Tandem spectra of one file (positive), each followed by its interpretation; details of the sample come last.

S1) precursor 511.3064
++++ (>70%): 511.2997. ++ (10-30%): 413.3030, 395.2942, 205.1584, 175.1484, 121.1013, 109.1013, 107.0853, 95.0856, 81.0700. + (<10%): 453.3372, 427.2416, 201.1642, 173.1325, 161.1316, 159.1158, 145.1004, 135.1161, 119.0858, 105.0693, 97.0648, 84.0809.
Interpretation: By mass alone: 173.1325 C13H17+, 161.1316 C12H17+, 145.1004 C11H13+, 135.1161 C10H15+, 121.1013 C9H13+, 119.0858 C9H11+, 109.1013 C8H13+, 107.0853 C8H11+, 105.0693 C8H9+, 95.0856 C7H11+, 84.0809 C5H10N+, 81.0700 C6H9+. Eluted at 288 s.

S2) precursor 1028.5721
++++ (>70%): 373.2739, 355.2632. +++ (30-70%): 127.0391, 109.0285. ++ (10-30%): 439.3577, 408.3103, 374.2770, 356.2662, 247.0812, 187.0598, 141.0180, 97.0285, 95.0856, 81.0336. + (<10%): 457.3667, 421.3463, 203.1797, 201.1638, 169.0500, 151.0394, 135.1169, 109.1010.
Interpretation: By mass alone: 135.1169 C10H15+, 127.0391 C6H7O3+, 109.1010 C8H13+, 109.0285 C6H5O2+, 97.0285 C5H5O2+, 95.0856 C7H11+, 81.0336 C5H5O+. Eluted at 224 s.

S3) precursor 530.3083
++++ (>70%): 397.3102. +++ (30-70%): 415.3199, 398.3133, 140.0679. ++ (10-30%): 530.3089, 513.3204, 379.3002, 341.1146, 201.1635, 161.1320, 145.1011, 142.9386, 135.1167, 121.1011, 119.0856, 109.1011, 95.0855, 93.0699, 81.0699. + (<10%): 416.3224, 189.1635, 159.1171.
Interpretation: Ranked ion formulas (unconfirmed): C28H45NNaO7+, score 0.12. By mass alone: 161.1320 C12H17+, 159.1171 C12H15+, 145.1011 C11H13+, 135.1167 C10H15+, 121.1011 C9H13+, 119.0856 C9H11+, 109.1011 C8H13+, 95.0855 C7H11+, 93.0699 C7H9+, 81.0699 C6H9+. Eluted at 298 s.

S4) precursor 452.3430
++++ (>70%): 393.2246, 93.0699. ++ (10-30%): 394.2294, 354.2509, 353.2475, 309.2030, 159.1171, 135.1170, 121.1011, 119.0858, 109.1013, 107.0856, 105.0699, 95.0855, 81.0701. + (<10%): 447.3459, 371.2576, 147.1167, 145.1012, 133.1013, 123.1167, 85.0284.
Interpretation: By mass alone: 159.1171 C12H15+, 147.1167 C11H15+, 145.1012 C11H13+, 135.1170 C10H15+, 133.1013 C10H13+, 123.1167 C9H15+, 121.1011 C9H13+, 119.0858 C9H11+, 109.1013 C8H13+, 107.0856 C8H11+, 105.0699 C8H9+, 95.0855 C7H11+, 93.0699 C7H9+, 85.0284 C4H5O2+, 81.0701 C6H9+. Eluted at 254 s.

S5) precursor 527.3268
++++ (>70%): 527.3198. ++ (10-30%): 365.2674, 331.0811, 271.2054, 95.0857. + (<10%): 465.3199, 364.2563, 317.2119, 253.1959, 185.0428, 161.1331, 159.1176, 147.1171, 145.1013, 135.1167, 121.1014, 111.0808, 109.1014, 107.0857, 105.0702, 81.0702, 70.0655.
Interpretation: By mass alone: 161.1331 C12H17+, 159.1176 C12H15+, 147.1171 C11H15+, 145.1013 C11H13+, 135.1167 C10H15+, 121.1014 C9H13+, 111.0808 C7H11O+, 109.1014 C8H13+, 107.0857 C8H11+, 105.0702 C8H9+, 95.0857 C7H11+, 81.0702 C6H9+, 70.0655 C4H8N+. Eluted at 233 s.

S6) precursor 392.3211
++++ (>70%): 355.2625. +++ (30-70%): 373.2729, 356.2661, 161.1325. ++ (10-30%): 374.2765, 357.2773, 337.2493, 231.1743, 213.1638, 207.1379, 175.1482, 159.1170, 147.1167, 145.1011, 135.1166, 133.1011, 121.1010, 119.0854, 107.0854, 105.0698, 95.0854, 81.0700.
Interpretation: By mass alone: 161.1325 C12H17+, 159.1170 C12H15+, 147.1167 C11H15+, 145.1011 C11H13+, 135.1166 C10H15+, 133.1011 C10H13+, 121.1010 C9H13+, 119.0854 C9H11+, 107.0854 C8H11+, 105.0698 C8H9+, 95.0854 C7H11+, 81.0700 C6H9+. Eluted at 255 s.

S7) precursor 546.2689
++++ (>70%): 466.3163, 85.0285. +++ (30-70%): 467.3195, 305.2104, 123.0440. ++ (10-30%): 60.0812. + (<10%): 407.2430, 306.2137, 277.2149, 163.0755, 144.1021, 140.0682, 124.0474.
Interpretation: Ion C26H44NO9S+, likely [M+H]+ of C26H43NO9S; structure open. This scan alone may not settle the call. Eluted at 246 s.
Candidates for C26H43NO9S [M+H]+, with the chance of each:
C[N+](C)(C)CC(CC(=O)[O-])OC(=O)CCCCCCCCCCCCc1cc(O)cc(OS(=O)(=O)O)c1 (in silico) (16%)
other (84%)
Assigned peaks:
466.3163 = C26H44NO6+ loss of SO3
407.2430 = C23H35O6+
305.2104 = C19H29O3+
144.1021 = C7H14NO2+
123.0440 = C7H7O2+
85.0285 = C4H5O2+
60.0812 = C3H10N+

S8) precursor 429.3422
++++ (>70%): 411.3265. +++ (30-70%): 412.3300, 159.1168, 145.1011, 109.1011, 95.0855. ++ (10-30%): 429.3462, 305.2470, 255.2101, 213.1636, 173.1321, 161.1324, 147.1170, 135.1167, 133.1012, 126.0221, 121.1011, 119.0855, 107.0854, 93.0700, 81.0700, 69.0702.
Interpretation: By mass alone: 173.1321 C13H17+, 161.1324 C12H17+, 159.1168 C12H15+, 147.1170 C11H15+, 145.1011 C11H13+, 135.1167 C10H15+, 133.1012 C10H13+, 121.1011 C9H13+, 119.0855 C9H11+, 109.1011 C8H13+, 107.0854 C8H11+, 95.0855 C7H11+, 93.0700 C7H9+, 81.0700 C6H9+, 69.0702 C5H9+. Eluted at 304 s.

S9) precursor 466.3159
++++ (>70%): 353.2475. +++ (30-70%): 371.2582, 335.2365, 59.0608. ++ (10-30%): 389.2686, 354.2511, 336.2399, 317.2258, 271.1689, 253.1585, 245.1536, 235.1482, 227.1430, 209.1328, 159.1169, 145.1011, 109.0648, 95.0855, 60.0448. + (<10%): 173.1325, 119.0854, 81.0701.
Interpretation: Ion C26H44NO6+, likely [M+NH4]+ of C26H40O6; structure open. Likely class: Steroids and steroid derivatives. Eluted at 240 s.
Assigned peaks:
389.2686 = C24H37O4+ loss of C2H7NO2
371.2582 = C24H35O3+ loss of C2H9NO3
353.2475 = C24H33O2+
335.2365 = C24H31O+
317.2258 = C24H29+
253.1585 = C18H21O+
245.1536 = C16H21O2+
235.1482 = C18H19+
227.1430 = C16H19O+
209.1328 = C16H17+
173.1325 = C13H17+
159.1169 = C12H15+
145.1011 = C11H13+
119.0854 = C9H11+
109.0648 = C7H9O+
95.0855 = C7H11+
81.0701 = C6H9+

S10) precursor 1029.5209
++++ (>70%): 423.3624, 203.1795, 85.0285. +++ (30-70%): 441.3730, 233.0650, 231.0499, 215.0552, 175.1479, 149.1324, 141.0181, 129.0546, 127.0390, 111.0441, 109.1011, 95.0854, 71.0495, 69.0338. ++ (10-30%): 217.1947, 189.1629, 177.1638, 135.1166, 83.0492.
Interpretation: Likely 3-(4'O-Malonyl)Rha(1-2)Gal(1-2)GluA-Soyasaponenol B( NMR), CC1OC(OC2C(OC3C(OC4CCC5(C)C(CCC6(C)C5CC=C5C7CC(C)(C)CC(O)C7(C)CCC56C)C4(C)CO)OC(C(=O)O)C(O)C3O)OC(CO)C(O)C2O)C(O)C(O)C1OC(=O)CC(=O)O or a close isomer (C51H80O21, [M+H]+). Eluted at 267 s.
Candidates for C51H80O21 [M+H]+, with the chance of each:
3-(4'O-Malonyl)Rha(1-2)Gal(1-2)GluA-Soyasaponenol B( NMR), CC1OC(OC2C(OC3C(OC4CCC5(C)C(CCC6(C)C5CC=C5C7CC(C)(C)CC(O)C7(C)CCC56C)C4(C)CO)OC(C(=O)O)C(O)C3O)OC(CO)C(O)C2O)C(O)C(O)C1OC(=O)CC(=O)O (13%)
Pisumsaponin I, CC1OC(OC2C(OC3C(OC4CCC5(C)C(CCC6(C)C5CC=C5C7CC(C)(C)CC(OC(=O)CC(=O)O)C7(C)CCC56C)C4(C)CO)OC(C(=O)O)C(O)C3O)OC(CO)C(O)C2O)C(O)C(O)C1O (4%)
other (83%)
Assigned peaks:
441.3730 = C30H49O2+
423.3624 = C30H47O+
233.0650 = C9H13O7+
231.0499 = C9H11O7+
217.1947 = C16H25+
215.0552 = C9H11O6+
203.1795 = C15H23+
189.1629 = C14H21+
177.1638 = C13H21+
175.1479 = C13H19+
149.1324 = C11H17+
141.0181 = C6H5O4+
135.1166 = C10H15+
129.0546 = C6H9O3+
127.0390 = C6H7O3+
111.0441 = C6H7O2+
109.1011 = C8H13+
95.0854 = C7H11+
85.0285 = C4H5O2+
83.0492 = C5H7O+
71.0495 = C4H7O+
69.0338 = C4H5O+

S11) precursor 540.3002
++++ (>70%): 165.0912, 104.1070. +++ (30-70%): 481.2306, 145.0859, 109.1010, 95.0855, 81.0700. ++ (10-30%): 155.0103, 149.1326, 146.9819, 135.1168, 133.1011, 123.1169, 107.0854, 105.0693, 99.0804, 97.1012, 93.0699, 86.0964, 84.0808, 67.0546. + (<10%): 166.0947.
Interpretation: Ranked ion formulas (unconfirmed): C24H46NO12+, score 0.79. Under C24H46NO12+: assigned ions: 481.2306 C21H37O12+, 165.0912 C10H13O2+, 149.1326 C11H17+, 145.0859 C7H13O3+, 135.1168 C10H15+, 133.1011 C10H13+, 123.1169 C9H15+, 109.1010 C8H13+, 107.0854 C8H11+, 105.0693 C8H9+, 99.0804 C6H11O+, 97.1012 C7H13+, 95.0855 C7H11+, 93.0699 C7H9+, 81.0700 C6H9+, 67.0546 C5H7+. Eluted at 297 s.

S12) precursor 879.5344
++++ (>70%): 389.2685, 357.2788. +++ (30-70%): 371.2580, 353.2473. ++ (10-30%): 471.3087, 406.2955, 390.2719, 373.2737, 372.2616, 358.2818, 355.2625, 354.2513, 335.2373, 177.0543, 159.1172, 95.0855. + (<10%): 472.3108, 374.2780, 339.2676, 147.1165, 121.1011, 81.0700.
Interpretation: By mass alone: 159.1172 C12H15+, 147.1165 C11H15+, 121.1011 C9H13+, 95.0855 C7H11+, 81.0700 C6H9+. Eluted at 255 s.

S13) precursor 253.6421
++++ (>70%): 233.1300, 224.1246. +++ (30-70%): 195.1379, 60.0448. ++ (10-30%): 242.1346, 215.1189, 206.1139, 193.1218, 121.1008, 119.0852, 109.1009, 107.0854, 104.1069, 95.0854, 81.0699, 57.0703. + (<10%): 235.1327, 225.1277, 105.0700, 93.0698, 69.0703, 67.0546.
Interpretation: No annotation. Eluted at 260 s.

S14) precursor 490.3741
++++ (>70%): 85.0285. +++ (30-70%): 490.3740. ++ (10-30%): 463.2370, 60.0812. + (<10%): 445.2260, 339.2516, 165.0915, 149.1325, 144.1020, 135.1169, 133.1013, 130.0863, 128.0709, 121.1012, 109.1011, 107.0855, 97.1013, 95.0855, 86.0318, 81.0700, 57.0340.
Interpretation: Best ion formula, uncertain: C26H52NO7+. Another ion of the same compound would help confirm this. Eluted at 251 s.
Assigned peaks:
490.3740 = C26H52NO7+ (precursor)
144.1020 = C7H14NO2+
135.1169 = C10H15+
121.1012 = C9H13+
95.0855 = C7H11+
85.0285 = C4H5O2+
81.0700 = C6H9+
60.0812 = C3H10N+
57.0340 = C3H5O+

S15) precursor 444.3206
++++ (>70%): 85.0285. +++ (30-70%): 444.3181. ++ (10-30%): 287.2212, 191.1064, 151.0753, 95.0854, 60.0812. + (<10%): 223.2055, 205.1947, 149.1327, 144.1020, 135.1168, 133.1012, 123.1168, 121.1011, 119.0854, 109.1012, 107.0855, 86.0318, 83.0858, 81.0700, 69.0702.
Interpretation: Ranked ion formulas (unconfirmed): C26H42N3O3+, score 0.19. By mass alone: 135.1168 C10H15+, 121.1011 C9H13+, 109.1012 C8H13+, 107.0855 C8H11+, 95.0854 C7H11+, 85.0285 C4H5O2+, 81.0700 C6H9+, 60.0812 C3H10N+. Eluted at 291 s.

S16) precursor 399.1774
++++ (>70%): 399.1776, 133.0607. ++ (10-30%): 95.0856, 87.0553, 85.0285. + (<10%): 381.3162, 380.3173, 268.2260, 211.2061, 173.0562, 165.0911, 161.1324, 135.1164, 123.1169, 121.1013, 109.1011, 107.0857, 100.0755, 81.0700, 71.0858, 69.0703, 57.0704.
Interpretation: Best ion formula, uncertain: C21H28NaO6+. Eluted at 300 s.

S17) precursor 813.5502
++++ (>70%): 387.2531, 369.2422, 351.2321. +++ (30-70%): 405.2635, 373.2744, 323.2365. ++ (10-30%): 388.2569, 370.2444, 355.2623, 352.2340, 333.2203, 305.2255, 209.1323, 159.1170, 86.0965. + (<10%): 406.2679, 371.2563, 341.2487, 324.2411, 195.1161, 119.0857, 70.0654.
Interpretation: By mass alone: 159.1170 C12H15+, 119.0857 C9H11+, 86.0965 C5H12N+, 70.0654 C4H8N+. Eluted at 227 s.

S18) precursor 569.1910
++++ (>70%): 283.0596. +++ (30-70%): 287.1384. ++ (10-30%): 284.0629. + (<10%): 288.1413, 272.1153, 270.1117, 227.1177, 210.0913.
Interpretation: Ranked ion formulas (unconfirmed): C32H29N2O8+, score 0.14. Eluted at 274 s.

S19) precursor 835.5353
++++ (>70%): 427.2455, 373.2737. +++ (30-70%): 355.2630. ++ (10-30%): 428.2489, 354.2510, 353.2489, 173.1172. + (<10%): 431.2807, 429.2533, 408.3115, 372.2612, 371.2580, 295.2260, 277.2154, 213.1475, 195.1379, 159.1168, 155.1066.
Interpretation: Best ion formula, uncertain: C48H76NaO10+. Another ion of the same compound would help confirm this. Eluted at 227 s.
Assigned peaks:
431.2807 = C26H39O5+
373.2737 = C24H37O3+
371.2580 = C24H35O3+
355.2630 = C24H35O2+
354.2510 = C22H35NaO2+•
353.2489 = C24H33O2+
213.1475 = C12H21O3+
195.1379 = C12H19O2+
173.1172 = C9H17O3+
155.1066 = C9H15O2+

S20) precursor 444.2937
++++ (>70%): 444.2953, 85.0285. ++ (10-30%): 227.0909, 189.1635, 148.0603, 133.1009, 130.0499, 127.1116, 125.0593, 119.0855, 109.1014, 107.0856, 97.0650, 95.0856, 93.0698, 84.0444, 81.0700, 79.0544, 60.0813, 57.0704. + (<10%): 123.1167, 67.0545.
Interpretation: Best ion formula, uncertain: C23H42NO7+. Eluted at 230 s.
Assigned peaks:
444.2953 = C23H42NO7+ (precursor)
227.0909 = C11H15O5+
189.1635 = C14H21+
148.0603 = C5H10NO4+
133.1009 = C10H13+
130.0499 = C5H8NO3+
127.1116 = C8H15O+
125.0593 = C7H9O2+
123.1167 = C9H15+
119.0855 = C9H11+
109.1014 = C8H13+
107.0856 = C8H11+
97.0650 = C6H9O+
95.0856 = C7H11+
93.0698 = C7H9+
85.0285 = C4H5O2+
84.0444 = C4H6NO+
81.0700 = C6H9+
79.0544 = C6H7+
67.0545 = C5H7+
60.0813 = C3H10N+
57.0704 = C4H9+

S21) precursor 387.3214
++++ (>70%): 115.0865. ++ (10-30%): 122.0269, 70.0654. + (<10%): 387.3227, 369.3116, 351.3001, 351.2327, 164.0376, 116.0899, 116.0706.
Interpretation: [M+H]+ of C21H42N2O4; a weak lead is 3-hydroxyhexadecanoyl ornithine, CCCCCCCCCCCCCC(O)CC(=O)NC(CCCN)C(=O)O or something close to it. Likely class: Carboxylic acids and derivatives. Eluted at 283 s.
Candidates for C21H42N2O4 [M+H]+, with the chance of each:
3-hydroxyhexadecanoyl ornithine, CCCCCCCCCCCCCC(O)CC(=O)NC(CCCN)C(=O)O (55%)
other (45%)
Assigned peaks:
387.3227 = C21H43N2O4+ (precursor)
369.3116 = C21H41N2O3+ loss of H2O
351.3001 = C21H39N2O2+ loss of 2 H2O
116.0706 = C5H10NO2+
115.0865 = C5H11N2O+
70.0654 = C4H8N+

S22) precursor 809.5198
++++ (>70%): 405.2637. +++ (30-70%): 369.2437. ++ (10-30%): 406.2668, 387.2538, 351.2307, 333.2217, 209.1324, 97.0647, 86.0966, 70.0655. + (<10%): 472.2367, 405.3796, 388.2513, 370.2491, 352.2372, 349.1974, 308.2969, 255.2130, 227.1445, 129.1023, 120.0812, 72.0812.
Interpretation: The ion at 405.2637 would be the monomer if this is a proton-bound dimer. By mass alone: 120.0812 C8H10N+, 86.0966 C5H12N+, 72.0812 C4H10N+, 70.0655 C4H8N+. Eluted at 232 s.

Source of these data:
Organism or sample type: Mus musculus
Instrument: Q Exactive
Study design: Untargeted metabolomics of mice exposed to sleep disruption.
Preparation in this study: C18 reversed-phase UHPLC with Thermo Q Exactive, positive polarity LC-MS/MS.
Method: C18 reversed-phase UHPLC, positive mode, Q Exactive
Treatment: sleep disruption (group not specified)
Strain: C57BL/6N
Study: ONR MouseStudy
